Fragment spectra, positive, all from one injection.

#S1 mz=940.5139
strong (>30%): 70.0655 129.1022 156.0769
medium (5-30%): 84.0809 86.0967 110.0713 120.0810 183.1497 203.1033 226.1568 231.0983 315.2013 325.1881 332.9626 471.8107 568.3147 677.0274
By mass alone: 156.0769 C6H10N3O2+, 120.0810 C8H10N+, 110.0713 C5H8N3+, 86.0967 C5H12N+, 84.0809 C5H10N+, 70.0655 C4H8N+. Retention time: 131 s.

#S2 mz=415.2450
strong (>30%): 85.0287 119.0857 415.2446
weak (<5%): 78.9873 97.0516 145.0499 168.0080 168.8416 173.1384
Candidate ion formulas, none certain: C20H35N2O7+ (score 0.13, explains 67%). By mass alone: 119.0857 C9H11+, 85.0287 C4H5O2+. Retention time: 328 s.

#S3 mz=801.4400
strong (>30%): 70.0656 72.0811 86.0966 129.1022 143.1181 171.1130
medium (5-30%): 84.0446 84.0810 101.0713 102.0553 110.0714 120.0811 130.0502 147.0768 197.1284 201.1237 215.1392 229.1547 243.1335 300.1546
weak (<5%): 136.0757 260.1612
By mass alone: 171.1130 C8H15N2O2+, 147.0768 C5H11N2O3+, 143.1181 C7H15N2O+, 130.0502 C5H8NO3+, 120.0811 C8H10N+, 110.0714 C5H8N3+, 102.0553 C4H8NO2+, 101.0713 C4H9N2O+, 86.0966 C5H12N+, 84.0810 C5H10N+, 84.0446 C4H6NO+, 72.0811 C4H10N+, 70.0656 C4H8N+. Retention time: 192 s.

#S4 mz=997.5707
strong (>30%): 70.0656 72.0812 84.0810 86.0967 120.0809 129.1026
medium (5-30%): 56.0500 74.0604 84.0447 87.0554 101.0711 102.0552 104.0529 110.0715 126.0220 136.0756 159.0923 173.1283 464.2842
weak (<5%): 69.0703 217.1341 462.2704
By mass alone: 159.0923 C10H11N2+, 136.0756 C8H10NO+, 120.0809 C8H10N+, 110.0715 C5H8N3+, 102.0552 C4H8NO2+, 101.0711 C4H9N2O+, 87.0554 C3H7N2O+, 86.0967 C5H12N+, 84.0810 C5H10N+, 84.0447 C4H6NO+, 74.0604 C3H8NO+, 72.0812 C4H10N+, 70.0656 C4H8N+, 56.0500 C3H6N+. Retention time: 279 s.

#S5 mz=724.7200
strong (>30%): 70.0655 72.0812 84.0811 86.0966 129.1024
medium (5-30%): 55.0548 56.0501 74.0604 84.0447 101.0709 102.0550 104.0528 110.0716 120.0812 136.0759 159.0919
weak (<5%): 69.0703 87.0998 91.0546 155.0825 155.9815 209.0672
Candidate ion formulas, none certain: C46H94NO4+ (score 0.36, explains 72%). By mass alone: 159.0919 C10H11N2+, 136.0759 C8H10NO+, 120.0812 C8H10N+, 110.0716 C5H8N3+, 102.0550 C4H8NO2+, 101.0709 C4H9N2O+, 86.0966 C5H12N+, 84.0811 C5H10N+, 84.0447 C4H6NO+, 74.0604 C3H8NO+, 72.0812 C4H10N+, 70.0655 C4H8N+, 56.0501 C3H6N+, 55.0548 C4H7+. Retention time: 278 s.

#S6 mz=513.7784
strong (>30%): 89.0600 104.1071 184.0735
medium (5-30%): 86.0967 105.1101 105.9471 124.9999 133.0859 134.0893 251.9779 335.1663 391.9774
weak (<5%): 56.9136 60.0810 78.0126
By mass alone: 133.0859 C6H13O3+, 104.1071 C5H14NO+, 89.0600 C4H9O2+, 86.0967 C5H12N+. Retention time: 416 s.

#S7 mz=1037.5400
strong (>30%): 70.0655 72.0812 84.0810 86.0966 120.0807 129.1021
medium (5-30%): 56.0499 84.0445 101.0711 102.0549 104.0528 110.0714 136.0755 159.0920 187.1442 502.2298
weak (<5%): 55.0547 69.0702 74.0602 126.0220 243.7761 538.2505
By mass alone: 159.0920 C10H11N2+, 120.0807 C8H10N+, 110.0714 C5H8N3+, 102.0549 C4H8NO2+, 101.0711 C4H9N2O+, 86.0966 C5H12N+, 84.0810 C5H10N+, 84.0445 C4H6NO+, 72.0812 C4H10N+, 70.0655 C4H8N+, 56.0499 C3H6N+. Retention time: 282 s.

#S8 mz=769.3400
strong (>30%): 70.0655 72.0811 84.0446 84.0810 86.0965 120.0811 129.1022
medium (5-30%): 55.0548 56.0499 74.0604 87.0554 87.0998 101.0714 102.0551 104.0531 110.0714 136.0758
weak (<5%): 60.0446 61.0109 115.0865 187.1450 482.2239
By mass alone: 136.0758 C8H10NO+, 120.0811 C8H10N+, 110.0714 C5H8N3+, 102.0551 C4H8NO2+, 101.0714 C4H9N2O+, 87.0554 C3H7N2O+, 86.0965 C5H12N+, 84.0810 C5H10N+, 84.0446 C4H6NO+, 74.0604 C3H8NO+, 72.0811 C4H10N+, 70.0655 C4H8N+, 56.0499 C3H6N+, 55.0548 C4H7+. Retention time: 312 s.

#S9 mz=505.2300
strong (>30%): 70.0655 [C4H8N+] 72.0811 [C4H10N+] 84.0810 [C5H10N+] 86.0966 [C5H12N+] 129.1024 201.1234 [C9H17N2O3+]
medium (5-30%): 60.0449 [C2H6NO+] 74.0604 [C3H8NO+] 84.0449 [C4H6NO+] 102.0552 [C4H8NO2+] 110.0716 [C5H8N3+] 118.0863 [C5H12NO2+] 120.0814 [C8H10N+] 126.0550 [C6H8NO2+] 130.0501 [C5H8NO3+] 159.0766 [C6H11N2O3+] 171.1496 [C9H19N2O+] 183.1135 [C9H15N2O2+] 213.1235 [C10H17N2O3+] 230.0780 [C8H12N3O5+] 259.0934 [C10H15N2O6+] 310.1747
C24H33N4O8+; most likely C12H16N2O4 as [2M+H]+. No structure assigned. Another ion of the same compound would help confirm this. (p = 0.70). Retention time: 44 s.

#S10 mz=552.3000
strong (>30%): 70.0655 [C4H8N+] 72.0811 [C4H10N+] 86.0966 [C5H12N+]
medium (5-30%): 56.0500 [C3H6N+] 60.0449 [C2H6NO+] 74.0604 [C3H8NO+] 84.0446 [C4H6NO+] 84.0809 [C5H10N+] 87.0555 [C3H7N2O+] 88.0393 [C3H6NO2+] 102.0553 [C4H8NO2+] 104.0530 110.0714 [C5H8N3+] 120.0810 [C8H10N+] 129.1023 136.0758 [C8H10NO+] 143.1180 [C7H15N2O+] 169.1333 [C9H17N2O+] 173.1286 [C8H17N2O2+] 183.1497 [C10H19N2O+] 185.1650 [C10H21N2O+] 201.1235 [C9H17N2O3+]
Best ion formula, uncertain: C26H42N5O8+. Another ion of the same compound would help confirm this. (p = 0.56). Retention time: 185 s.

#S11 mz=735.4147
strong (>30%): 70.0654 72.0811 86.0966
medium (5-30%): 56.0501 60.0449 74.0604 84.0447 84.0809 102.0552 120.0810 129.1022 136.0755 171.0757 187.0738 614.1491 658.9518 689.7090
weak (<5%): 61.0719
By mass alone: 120.0810 C8H10N+, 102.0552 C4H8NO2+, 86.0966 C5H12N+, 84.0809 C5H10N+, 84.0447 C4H6NO+, 74.0604 C3H8NO+, 72.0811 C4H10N+, 70.0654 C4H8N+, 60.0449 C2H6NO+, 56.0501 C3H6N+. Retention time: 321 s.

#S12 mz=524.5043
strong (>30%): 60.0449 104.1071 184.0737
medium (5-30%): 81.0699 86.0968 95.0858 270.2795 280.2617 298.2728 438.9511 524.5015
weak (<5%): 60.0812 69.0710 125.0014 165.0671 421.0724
By mass alone: 104.1071 C5H14NO+, 95.0858 C7H11+, 86.0968 C5H12N+, 81.0699 C6H9+, 60.0449 C2H6NO+. Retention time: 502 s.

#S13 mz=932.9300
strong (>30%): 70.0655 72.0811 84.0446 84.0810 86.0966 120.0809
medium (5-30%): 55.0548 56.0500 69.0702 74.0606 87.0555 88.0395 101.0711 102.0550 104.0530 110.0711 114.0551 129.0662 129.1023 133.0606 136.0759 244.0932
By mass alone: 136.0759 C8H10NO+, 129.0662 C5H9N2O2+, 120.0809 C8H10N+, 114.0551 C5H8NO2+, 110.0711 C5H8N3+, 102.0550 C4H8NO2+, 101.0711 C4H9N2O+, 88.0395 C3H6NO2+, 87.0555 C3H7N2O+, 86.0966 C5H12N+, 84.0810 C5H10N+, 84.0446 C4H6NO+, 74.0606 C3H8NO+, 72.0811 C4H10N+, 70.0655 C4H8N+, 69.0702 C5H9+, 56.0500 C3H6N+, 55.0548 C4H7+. Retention time: 285 s.

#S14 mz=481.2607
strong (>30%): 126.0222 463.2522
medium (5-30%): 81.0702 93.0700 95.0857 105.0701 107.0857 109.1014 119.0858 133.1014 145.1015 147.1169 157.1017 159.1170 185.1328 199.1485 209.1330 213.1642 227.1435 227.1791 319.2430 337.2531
Candidate ion formulas, none certain: C25H38N4NaO2S+ (score 0.12, explains 100%). By mass alone: 159.1170 C12H15+, 157.1017 C12H13+, 147.1169 C11H15+, 145.1015 C11H13+, 133.1014 C10H13+, 119.0858 C9H11+, 109.1014 C8H13+, 107.0857 C8H11+, 105.0701 C8H9+, 95.0857 C7H11+, 93.0700 C7H9+, 81.0702 C6H9+. Retention time: 269 s.

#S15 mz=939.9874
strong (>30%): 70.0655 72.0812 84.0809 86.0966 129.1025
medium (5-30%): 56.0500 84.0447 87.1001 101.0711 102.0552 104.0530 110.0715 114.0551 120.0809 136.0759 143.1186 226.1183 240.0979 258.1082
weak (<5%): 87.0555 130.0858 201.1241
By mass alone: 143.1186 C7H15N2O+, 136.0759 C8H10NO+, 120.0809 C8H10N+, 114.0551 C5H8NO2+, 110.0715 C5H8N3+, 102.0552 C4H8NO2+, 101.0711 C4H9N2O+, 86.0966 C5H12N+, 84.0809 C5H10N+, 84.0447 C4H6NO+, 72.0812 C4H10N+, 70.0655 C4H8N+, 56.0500 C3H6N+. Retention time: 228 s.

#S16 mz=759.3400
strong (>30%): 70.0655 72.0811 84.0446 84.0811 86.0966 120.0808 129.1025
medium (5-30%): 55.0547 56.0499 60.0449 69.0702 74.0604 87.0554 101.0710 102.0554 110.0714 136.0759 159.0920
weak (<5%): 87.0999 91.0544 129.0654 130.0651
By mass alone: 159.0920 C10H11N2+, 136.0759 C8H10NO+, 120.0808 C8H10N+, 110.0714 C5H8N3+, 102.0554 C4H8NO2+, 101.0710 C4H9N2O+, 87.0554 C3H7N2O+, 86.0966 C5H12N+, 84.0811 C5H10N+, 84.0446 C4H6NO+, 74.0604 C3H8NO+, 72.0811 C4H10N+, 70.0655 C4H8N+, 69.0702 C5H9+, 60.0449 C2H6NO+, 56.0499 C3H6N+, 55.0547 C4H7+. Retention time: 283 s.

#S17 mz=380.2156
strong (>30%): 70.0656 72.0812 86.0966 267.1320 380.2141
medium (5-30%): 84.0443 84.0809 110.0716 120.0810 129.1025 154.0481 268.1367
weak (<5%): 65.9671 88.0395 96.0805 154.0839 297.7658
By mass alone: 120.0810 C8H10N+, 110.0716 C5H8N3+, 86.0966 C5H12N+, 84.0809 C5H10N+, 84.0443 C4H6NO+, 72.0812 C4H10N+, 70.0656 C4H8N+. Retention time: 206 s.

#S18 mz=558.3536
strong (>30%): 70.0655 [C4H8N+] 72.0812 [C4H10N+] 86.0966 [C5H12N+] 201.1235 229.1189
medium (5-30%): 56.0501 [C3H6N+] 84.0447 [C4H6NO+] 84.0811 [C5H10N+] 87.0999 101.0710 102.0551 [C4H8NO2+] 104.0528 110.0715 116.0708 [C5H10NO2+] 120.0810 [C8H10N+] 129.1023 143.1182 173.1296 187.1445 229.1539 230.1582 328.1871
A weak lead: LPC 19:1, C27H54NO7P, [M+Na]+. The call may need more than this one scan. (p = 0.52). Retention time: 205 s.

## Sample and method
Species: Mus musculus
Instrument: Q Exactive
Sample: material: jejunum; method: reverse phase C18, positive ESI, Q Exactive; extract: methanol-water (1:1)
Project: ABX 3D Mouse Plates 1-16
Tags: 3DMouse
